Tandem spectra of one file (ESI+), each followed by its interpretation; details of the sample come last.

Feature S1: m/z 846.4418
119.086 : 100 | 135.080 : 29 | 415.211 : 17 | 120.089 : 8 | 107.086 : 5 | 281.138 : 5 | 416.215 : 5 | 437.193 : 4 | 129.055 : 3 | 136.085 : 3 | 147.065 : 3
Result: By mass alone: 119.086 C9H11+, 107.086 C8H11+. RT = 4.8 min

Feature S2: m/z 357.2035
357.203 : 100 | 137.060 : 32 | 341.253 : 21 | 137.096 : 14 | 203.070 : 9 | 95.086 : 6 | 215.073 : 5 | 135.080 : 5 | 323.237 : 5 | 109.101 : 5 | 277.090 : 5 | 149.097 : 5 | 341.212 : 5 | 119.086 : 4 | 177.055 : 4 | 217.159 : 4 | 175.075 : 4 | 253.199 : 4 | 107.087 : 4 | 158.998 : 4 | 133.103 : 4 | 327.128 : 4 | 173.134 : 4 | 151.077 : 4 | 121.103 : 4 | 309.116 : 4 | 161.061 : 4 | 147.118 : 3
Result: Ion C20H30NaO4+, likely [M+Na]+ of C20H30O4; structure open. This scan alone may not settle the call. (p = 0.73). RT = 4.7 min.
Peak assignments: 357.203: C20H30NaO4+ precursor; 217.159: C15H21O+; 203.070: C12H11O3+; 177.055: C10H9O3+; 175.075: C11H11O2+; 149.097: C10H13O+; 137.096: C9H13O+; 137.060: C8H9O2+; 135.080: C9H11O+; 119.086: C9H11+; 109.101: C8H13+; 107.087: C8H11+; 95.086: C7H11+

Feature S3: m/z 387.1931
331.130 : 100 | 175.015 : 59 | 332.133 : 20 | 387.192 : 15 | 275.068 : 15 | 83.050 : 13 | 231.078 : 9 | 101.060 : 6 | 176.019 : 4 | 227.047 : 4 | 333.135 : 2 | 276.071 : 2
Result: Tentative composition C21H27N2O5+. This scan alone may not settle the call. (p = 0.73). RT = 4.8 min.
Peak assignments: 387.192: C21H27N2O5+ precursor; 331.130: C17H19N2O5+ (C4H8 lost); 275.068: C13H11N2O5+; 231.078: C12H11N2O3+; 101.060: C5H9O2+; 83.050: C5H7O+

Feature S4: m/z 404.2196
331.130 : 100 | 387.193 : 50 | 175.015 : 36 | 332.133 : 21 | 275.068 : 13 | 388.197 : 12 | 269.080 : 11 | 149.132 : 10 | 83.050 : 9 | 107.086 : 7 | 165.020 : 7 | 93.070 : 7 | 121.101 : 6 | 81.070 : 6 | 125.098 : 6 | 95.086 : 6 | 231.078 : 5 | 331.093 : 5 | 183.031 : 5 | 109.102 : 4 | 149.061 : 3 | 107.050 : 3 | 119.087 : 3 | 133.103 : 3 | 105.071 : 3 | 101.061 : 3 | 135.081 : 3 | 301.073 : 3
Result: Reads as metal adduct ion. (p = 0.57). RT = 4.8 min

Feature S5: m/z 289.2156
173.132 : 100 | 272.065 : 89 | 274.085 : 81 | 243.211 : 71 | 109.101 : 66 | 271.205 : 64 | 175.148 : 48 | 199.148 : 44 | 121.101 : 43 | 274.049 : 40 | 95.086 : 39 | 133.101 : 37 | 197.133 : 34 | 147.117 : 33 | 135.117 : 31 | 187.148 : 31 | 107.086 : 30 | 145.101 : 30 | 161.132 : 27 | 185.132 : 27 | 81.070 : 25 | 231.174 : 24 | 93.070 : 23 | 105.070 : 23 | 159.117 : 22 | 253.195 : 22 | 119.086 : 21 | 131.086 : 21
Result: Neutral losses: H2O to 271.205, 2 H2O to 253.195, CH2O2 to 243.211. By mass alone: 173.132 C13H17+, 161.132 C12H17+, 159.117 C12H15+, 147.117 C11H15+, 145.101 C11H13+, 135.117 C10H15+, 131.086 C10H11+, 119.086 C9H11+, 109.101 C8H13+, 107.086 C8H11+, 105.070 C8H9+, 95.086 C7H11+, 93.070 C7H9+, 81.070 C6H9+. RT = 4.9 min

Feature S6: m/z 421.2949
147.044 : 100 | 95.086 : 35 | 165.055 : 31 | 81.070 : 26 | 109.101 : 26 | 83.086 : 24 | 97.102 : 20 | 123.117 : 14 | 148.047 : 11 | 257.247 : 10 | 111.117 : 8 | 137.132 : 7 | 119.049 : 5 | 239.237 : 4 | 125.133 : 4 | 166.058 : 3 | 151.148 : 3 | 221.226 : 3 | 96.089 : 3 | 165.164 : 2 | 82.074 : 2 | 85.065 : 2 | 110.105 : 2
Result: [M+H]+ of C25H40O5; a weak lead is O=C(C=Cc1ccc(O)cc1)OC(CCCCCCO)CCCCCCCCCO or something close to it. (p = 0.51). RT = 5.0 min.
Candidates for C25H40O5 [M+H]+, with the chance of each: 32% O=C(C=Cc1ccc(O)cc1)OC(CCCCCCO)CCCCCCCCCO; 68% other
Peak assignments: 257.247: C16H33O2+; 239.237: C16H31O+; 165.055: C9H9O3+; 147.044: C9H7O2+; 137.132: C10H17+; 125.133: C9H17+; 123.117: C9H15+; 119.049: C8H7O+; 111.117: C8H15+; 109.101: C8H13+; 97.102: C7H13+; 95.086: C7H11+; 83.086: C6H11+; 81.070: C6H9+

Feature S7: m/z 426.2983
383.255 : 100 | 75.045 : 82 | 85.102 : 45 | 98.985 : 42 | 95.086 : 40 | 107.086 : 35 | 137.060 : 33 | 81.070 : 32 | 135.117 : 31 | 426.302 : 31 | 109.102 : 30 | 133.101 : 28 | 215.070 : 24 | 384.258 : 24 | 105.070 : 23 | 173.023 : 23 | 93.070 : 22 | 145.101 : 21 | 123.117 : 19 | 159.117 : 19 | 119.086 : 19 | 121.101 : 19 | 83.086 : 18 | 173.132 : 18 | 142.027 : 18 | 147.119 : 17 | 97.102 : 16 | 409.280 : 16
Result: Probably LPE O-15:0, C20H44NO6P, as [M+H]+. (p = 0.83). RT = 5.0 min.
Peak assignments: 426.302: C20H45NO6P+ precursor; 383.255: C18H40O6P+ (C2H5N lost); 173.132: C13H17+; 159.117: C12H15+; 145.101: C11H13+; 142.027: C2H9NO4P+; 137.060: C8H9O2+; 135.117: C10H15+; 123.117: C9H15+; 119.086: C9H11+; 109.102: C8H13+; 107.086: C8H11+; 105.070: C8H9+; 98.985: H4O4P+; 97.102: C7H13+; 95.086: C7H11+; 93.070: C7H9+; 85.102: C6H13+; 83.086: C6H11+; 81.070: C6H9+; 75.045: C3H7O2+

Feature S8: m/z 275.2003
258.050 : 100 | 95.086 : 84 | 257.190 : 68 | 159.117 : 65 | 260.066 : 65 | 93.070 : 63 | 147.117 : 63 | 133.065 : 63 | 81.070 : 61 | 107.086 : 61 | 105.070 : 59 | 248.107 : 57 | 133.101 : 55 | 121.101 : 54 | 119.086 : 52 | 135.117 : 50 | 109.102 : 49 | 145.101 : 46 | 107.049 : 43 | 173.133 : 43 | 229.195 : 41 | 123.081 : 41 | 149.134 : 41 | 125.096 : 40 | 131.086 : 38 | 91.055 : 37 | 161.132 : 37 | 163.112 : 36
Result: Composition C18H27O2+; not identified further. (p = 1.00). RT = 4.6 min.
Peak assignments: 257.190: C18H25O+ (H2O lost); 229.195: C17H25+ (CH2O2 lost); 173.133: C13H17+; 163.112: C11H15O+; 161.132: C12H17+; 159.117: C12H15+; 147.117: C11H15+; 145.101: C11H13+; 135.117: C10H15+; 133.065: C9H9O+; 131.086: C10H11+; 125.096: C8H13O+; 123.081: C8H11O+; 119.086: C9H11+; 109.102: C8H13+; 107.086: C8H11+; 107.049: C7H7O+; 105.070: C8H9+; 95.086: C7H11+; 93.070: C7H9+; 91.055: C7H7+; 81.070: C6H9+

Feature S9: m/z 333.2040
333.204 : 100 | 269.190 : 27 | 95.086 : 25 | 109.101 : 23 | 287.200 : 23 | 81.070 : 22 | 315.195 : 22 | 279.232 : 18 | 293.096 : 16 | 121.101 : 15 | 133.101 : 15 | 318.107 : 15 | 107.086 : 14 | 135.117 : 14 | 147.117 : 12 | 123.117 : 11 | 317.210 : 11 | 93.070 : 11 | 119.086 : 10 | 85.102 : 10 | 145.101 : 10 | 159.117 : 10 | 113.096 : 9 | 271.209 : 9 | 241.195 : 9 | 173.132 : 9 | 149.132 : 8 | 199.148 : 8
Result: Ion C20H29O4+, likely [M+H]+ of C20H28O4; structure open. (p = 0.87). RT = 5.0 min.
Peak assignments: 333.204: C20H29O4+ precursor; 315.195: C20H27O3+ (H2O lost); 287.200: C19H27O2+ (CH2O2 lost); 269.190: C19H25O+ (CH2O2 + H2O lost); 241.195: C18H25+ (C2H4O4 lost); 199.148: C15H19+; 173.132: C13H17+; 159.117: C12H15+; 149.132: C11H17+; 147.117: C11H15+; 145.101: C11H13+; 135.117: C10H15+; 123.117: C9H15+; 119.086: C9H11+; 113.096: C7H13O+; 109.101: C8H13+; 107.086: C8H11+; 95.086: C7H11+; 93.070: C7H9+; 85.102: C6H13+; 81.070: C6H9+

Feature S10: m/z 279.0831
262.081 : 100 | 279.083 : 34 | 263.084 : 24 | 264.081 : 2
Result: Ion C12H16NaO6+, likely [M+Na]+ of C12H16O6; structure open. (p = 0.75). RT = 4.9 min.
Peak assignments: 279.083: C12H16NaO6+ precursor; 262.081: C12H15NaO5+•

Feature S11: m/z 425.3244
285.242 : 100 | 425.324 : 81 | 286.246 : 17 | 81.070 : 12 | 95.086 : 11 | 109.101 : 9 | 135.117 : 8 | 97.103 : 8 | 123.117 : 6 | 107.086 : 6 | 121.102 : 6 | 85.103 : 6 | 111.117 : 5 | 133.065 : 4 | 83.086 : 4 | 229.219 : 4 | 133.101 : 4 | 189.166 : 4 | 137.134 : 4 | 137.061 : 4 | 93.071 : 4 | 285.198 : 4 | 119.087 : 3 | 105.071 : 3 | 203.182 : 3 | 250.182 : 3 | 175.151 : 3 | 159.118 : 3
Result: Tentative composition C23H46NaO5+. Another ion of the same compound would help confirm this. (p = 0.71). RT = 4.7 min.
Peak assignments: 425.324: C23H46NaO5+ precursor; 285.242: C17H33O3+; 135.117: C10H15+; 133.065: C9H9O+; 123.117: C9H15+; 111.117: C8H15+; 109.101: C8H13+; 107.086: C8H11+; 95.086: C7H11+; 83.086: C6H11+; 81.070: C6H9+

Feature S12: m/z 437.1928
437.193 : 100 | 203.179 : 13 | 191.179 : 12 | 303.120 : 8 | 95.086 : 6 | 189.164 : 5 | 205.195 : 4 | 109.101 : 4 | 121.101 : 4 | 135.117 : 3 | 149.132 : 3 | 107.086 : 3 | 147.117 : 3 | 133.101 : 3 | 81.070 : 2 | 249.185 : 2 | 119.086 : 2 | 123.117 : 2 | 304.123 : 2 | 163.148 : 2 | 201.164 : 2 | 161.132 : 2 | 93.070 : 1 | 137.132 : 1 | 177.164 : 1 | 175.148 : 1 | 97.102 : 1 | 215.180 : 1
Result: Tentative composition C24H30NaO6+. This scan alone may not settle the call. (p = 0.75). RT = 5.0 min.
Peak assignments: 437.193: C24H30NaO6+ precursor; 303.120: C15H20NaO5+; 249.185: C16H25O2+; 215.180: C16H23+; 205.195: C15H25+; 203.179: C15H23+; 201.164: C15H21+; 191.179: C14H23+; 189.164: C14H21+; 177.164: C13H21+; 175.148: C13H19+; 163.148: C12H19+; 161.132: C12H17+; 149.132: C11H17+; 147.117: C11H15+; 137.132: C10H17+; 135.117: C10H15+; 123.117: C9H15+; 119.086: C9H11+; 109.101: C8H13+; 107.086: C8H11+; 97.102: C7H13+; 95.086: C7H11+; 93.070: C7H9+; 81.070: C6H9+

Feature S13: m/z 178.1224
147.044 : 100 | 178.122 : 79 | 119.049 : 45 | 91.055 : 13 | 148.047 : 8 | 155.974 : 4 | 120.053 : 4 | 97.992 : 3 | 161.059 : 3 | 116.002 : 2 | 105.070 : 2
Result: Composition C11H16NO+; not identified further. RT = 4.7 min

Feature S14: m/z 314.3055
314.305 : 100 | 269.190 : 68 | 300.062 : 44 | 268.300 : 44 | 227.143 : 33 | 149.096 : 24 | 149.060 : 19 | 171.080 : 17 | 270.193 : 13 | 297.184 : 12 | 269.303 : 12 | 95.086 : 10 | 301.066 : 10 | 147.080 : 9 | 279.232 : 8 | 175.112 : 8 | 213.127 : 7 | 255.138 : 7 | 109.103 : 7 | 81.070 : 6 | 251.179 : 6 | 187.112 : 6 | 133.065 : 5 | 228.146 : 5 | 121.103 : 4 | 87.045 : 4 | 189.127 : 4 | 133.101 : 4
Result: Ion C19H40NO2+, likely [M+H]+ of C19H39NO2; structure open. RT = 4.6 min

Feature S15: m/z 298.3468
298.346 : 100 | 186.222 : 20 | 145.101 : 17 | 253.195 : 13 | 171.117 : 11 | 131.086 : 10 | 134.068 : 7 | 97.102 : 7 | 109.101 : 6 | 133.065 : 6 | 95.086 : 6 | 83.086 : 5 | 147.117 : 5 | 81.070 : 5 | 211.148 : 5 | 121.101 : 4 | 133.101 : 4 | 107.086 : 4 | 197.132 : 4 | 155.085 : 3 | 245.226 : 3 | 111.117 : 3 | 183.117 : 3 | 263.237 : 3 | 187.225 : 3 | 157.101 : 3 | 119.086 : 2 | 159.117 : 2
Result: Composition C20H44N+; not identified further. RT = 4.7 min

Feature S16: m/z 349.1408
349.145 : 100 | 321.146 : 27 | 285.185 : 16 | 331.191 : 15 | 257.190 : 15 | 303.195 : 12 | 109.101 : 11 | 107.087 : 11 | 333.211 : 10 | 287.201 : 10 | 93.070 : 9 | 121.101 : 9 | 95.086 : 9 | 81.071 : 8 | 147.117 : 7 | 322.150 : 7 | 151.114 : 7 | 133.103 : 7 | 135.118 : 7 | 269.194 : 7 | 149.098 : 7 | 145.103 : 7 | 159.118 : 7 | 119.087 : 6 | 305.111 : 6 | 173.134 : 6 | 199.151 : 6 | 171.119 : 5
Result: Neutral losses: CO to 321.146. By mass alone: 147.117 C11H15+, 109.101 C8H13+, 95.086 C7H11+, 93.070 C7H9+, 81.071 C6H9+. RT = 4.7 min

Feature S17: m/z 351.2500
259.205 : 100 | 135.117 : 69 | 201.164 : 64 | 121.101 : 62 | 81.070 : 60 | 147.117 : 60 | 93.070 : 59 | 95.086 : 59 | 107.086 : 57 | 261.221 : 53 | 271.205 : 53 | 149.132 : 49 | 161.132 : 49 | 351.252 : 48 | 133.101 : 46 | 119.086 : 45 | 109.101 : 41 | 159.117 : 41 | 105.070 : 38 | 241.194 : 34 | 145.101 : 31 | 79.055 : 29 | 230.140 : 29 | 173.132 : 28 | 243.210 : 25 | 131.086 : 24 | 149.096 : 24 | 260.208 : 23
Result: Ion C21H35O4+, likely [M+H]+ of C21H34O4; structure open. (p = 0.83). RT = 4.8 min.
Peak assignments: 351.252: C21H35O4+ precursor; 271.205: C19H27O+ (C2H8O3 lost); 261.221: C18H29O+ (C3H6O3 lost); 259.205: C18H27O+ (C3H8O3 lost); 243.210: C18H27+; 241.194: C18H25+; 201.164: C15H21+; 173.132: C13H17+; 161.132: C12H17+; 159.117: C12H15+; 149.132: C11H17+; 149.096: C10H13O+; 147.117: C11H15+; 145.101: C11H13+; 135.117: C10H15+; 131.086: C10H11+; 119.086: C9H11+; 109.101: C8H13+; 107.086: C8H11+; 105.070: C8H9+; 95.086: C7H11+; 93.070: C7H9+; 81.070: C6H9+; 79.055: C6H7+

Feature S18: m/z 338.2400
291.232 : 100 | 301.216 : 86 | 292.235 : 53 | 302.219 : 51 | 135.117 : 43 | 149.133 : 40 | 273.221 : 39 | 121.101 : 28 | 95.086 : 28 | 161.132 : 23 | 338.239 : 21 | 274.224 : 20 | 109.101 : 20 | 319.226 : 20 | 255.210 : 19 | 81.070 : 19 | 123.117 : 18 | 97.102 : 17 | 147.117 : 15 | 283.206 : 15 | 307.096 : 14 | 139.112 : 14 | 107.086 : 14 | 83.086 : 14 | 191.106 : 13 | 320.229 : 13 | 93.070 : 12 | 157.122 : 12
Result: Neutral losses: H2O to 320.229, 2 H2O to 302.219, CH2O2 to 292.235, CH2O2 + H2O to 274.224. By mass alone: 135.117 C10H15+, 123.117 C9H15+, 109.101 C8H13+, 107.086 C8H11+, 97.102 C7H13+, 95.086 C7H11+, 93.070 C7H9+, 83.086 C6H11+, 81.070 C6H9+. RT = 4.9 min

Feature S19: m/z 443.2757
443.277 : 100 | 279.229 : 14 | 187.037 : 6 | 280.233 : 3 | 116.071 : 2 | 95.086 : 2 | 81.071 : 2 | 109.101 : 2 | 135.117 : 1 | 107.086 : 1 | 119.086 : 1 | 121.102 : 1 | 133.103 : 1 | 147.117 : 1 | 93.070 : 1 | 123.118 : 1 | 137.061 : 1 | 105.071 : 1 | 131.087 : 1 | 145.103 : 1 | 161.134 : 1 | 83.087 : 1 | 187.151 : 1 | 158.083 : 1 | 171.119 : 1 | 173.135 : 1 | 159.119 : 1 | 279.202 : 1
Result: Ion C25H40NaO5+, likely [M+Na]+ of C25H40O5; structure open. (p = 0.84). RT = 5.0 min.
Peak assignments: 443.277: C25H40NaO5+ precursor; 279.229: C16H32NaO2+; 187.037: C9H8NaO3+; 147.117: C11H15+; 135.117: C10H15+; 119.086: C9H11+; 109.101: C8H13+; 107.086: C8H11+; 105.071: C8H9+; 95.086: C7H11+; 93.070: C7H9+; 81.071: C6H9+

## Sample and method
Organism listed for the study: Homo sapiens
Mass spectrometer: Q Exactive
Preparation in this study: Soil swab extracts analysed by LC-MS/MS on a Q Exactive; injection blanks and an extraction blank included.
Material: soil beneath corpse left hip
Health: pre rupture
Setting: pine forest
Treatment: corpse decomposition
Time: 0 days since placement
Study: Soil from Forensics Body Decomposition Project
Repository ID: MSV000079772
